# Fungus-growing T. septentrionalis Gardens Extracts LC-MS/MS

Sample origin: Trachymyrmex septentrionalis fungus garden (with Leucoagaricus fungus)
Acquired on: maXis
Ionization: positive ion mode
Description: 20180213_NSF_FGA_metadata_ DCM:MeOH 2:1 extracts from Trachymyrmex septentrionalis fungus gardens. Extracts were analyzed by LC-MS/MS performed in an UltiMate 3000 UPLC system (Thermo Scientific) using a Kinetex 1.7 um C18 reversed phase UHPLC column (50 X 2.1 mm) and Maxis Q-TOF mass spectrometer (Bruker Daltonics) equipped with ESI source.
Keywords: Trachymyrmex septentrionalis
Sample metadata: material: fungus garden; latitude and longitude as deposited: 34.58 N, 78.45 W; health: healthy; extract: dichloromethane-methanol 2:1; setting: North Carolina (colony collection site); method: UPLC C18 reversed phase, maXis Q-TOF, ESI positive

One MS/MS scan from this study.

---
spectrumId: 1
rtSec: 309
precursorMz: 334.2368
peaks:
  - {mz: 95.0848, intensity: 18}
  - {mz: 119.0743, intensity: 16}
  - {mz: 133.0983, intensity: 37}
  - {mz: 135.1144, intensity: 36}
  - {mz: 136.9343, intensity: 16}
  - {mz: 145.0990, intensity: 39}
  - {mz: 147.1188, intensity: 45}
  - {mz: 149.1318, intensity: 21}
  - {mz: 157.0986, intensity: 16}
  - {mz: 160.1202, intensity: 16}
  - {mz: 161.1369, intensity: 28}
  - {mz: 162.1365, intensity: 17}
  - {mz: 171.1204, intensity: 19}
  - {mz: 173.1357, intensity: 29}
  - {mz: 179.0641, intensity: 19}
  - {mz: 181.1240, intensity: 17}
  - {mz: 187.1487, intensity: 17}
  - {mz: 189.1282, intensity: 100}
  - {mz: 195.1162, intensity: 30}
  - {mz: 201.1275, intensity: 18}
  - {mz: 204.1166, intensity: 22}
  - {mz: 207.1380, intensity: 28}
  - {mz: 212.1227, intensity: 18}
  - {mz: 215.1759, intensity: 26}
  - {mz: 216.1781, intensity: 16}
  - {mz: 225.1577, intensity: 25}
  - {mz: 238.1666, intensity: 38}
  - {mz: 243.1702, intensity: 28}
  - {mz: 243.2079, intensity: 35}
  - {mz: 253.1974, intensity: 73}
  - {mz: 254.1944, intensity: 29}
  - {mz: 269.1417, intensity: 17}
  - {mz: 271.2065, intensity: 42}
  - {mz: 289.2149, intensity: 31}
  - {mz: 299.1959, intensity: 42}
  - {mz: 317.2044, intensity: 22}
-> C20H32NO3+; most likely C20H28O3 as [M+NH4]+. No structure assigned. Much of the strong signal is not assigned to this ion.
